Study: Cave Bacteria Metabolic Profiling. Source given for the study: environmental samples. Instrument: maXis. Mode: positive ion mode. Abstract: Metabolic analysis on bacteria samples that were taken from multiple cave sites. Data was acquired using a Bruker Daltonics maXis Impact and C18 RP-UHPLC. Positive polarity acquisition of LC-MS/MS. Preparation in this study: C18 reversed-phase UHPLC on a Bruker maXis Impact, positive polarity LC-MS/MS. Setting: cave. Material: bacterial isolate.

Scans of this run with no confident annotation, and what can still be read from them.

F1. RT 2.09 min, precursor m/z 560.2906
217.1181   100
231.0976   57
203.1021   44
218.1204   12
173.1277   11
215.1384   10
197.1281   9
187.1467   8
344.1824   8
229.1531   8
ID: Peaks explained: 231.0976 C9H15N2O5+, 217.1181 C9H17N2O4+, 203.1021 C8H15N2O4+, 173.1277 C8H17N2O2+. C24H42N5O10+; most likely C24H41N5O10 as [M+H]+. No structure assigned. Class: Polypeptides. Confidence 0.89.
Ranked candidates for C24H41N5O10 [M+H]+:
  CCC(C)C(NC(=O)C(CCC(=O)O)NC(=O)C(N)C(C)O)C(=O)N1CCCC1C(=O)NC(C(=O)O)C(C)O (in silico) (0.10)
  CC(C)CC(NC(=O)C(CCC(=O)O)NC(=O)C(N)C(C)O)C(=O)N1CCCC1C(=O)NC(C(=O)O)C(C)O (in silico) (0.05)
  not listed (0.85)

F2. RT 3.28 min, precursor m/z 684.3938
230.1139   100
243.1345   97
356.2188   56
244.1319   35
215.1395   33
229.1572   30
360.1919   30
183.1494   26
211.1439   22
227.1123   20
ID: C31H54N7O10+; most likely C31H53N7O10 as [M+H]+. No structure assigned. A better scan would help confirm this. Confidence 0.87.

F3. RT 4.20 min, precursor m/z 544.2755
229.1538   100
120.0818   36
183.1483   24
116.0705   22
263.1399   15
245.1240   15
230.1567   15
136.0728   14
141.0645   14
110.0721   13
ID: Small ions: 116.0705 C5H10NO2+. Formula: undetermined. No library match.

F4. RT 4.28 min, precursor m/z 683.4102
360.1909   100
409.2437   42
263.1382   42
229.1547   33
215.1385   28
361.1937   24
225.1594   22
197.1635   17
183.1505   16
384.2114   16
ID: Formula: undetermined. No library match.

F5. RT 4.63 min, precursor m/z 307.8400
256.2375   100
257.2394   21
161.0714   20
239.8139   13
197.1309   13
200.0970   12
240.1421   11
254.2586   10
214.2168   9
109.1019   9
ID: Formula: undetermined. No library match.

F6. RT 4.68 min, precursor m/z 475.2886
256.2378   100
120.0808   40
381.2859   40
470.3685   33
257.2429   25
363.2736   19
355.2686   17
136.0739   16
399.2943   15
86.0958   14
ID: Small ions: 86.0958 C5H12N+. Formula: undetermined. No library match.

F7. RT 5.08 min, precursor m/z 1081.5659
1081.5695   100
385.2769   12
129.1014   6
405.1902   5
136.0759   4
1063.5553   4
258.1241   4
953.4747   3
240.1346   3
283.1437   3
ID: Precursor loses H2O to 1063.5553. Formula: undetermined. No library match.

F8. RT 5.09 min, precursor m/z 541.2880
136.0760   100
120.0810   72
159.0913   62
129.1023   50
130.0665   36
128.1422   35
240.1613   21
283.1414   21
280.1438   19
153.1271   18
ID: Fragments: 136.0760 C8H10NO+, 120.0810 C8H10N+. Tentative composition C26H37N8O5+. Confidence 0.57.
Ranked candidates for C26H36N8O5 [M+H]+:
  NC(=O)CNC(=O)C(Cc1ccccc1)NC(=O)C(CCCN=C(N)N)NC(=O)C(N)Cc1ccc(O)cc1 (0.38)
  not listed (0.62)
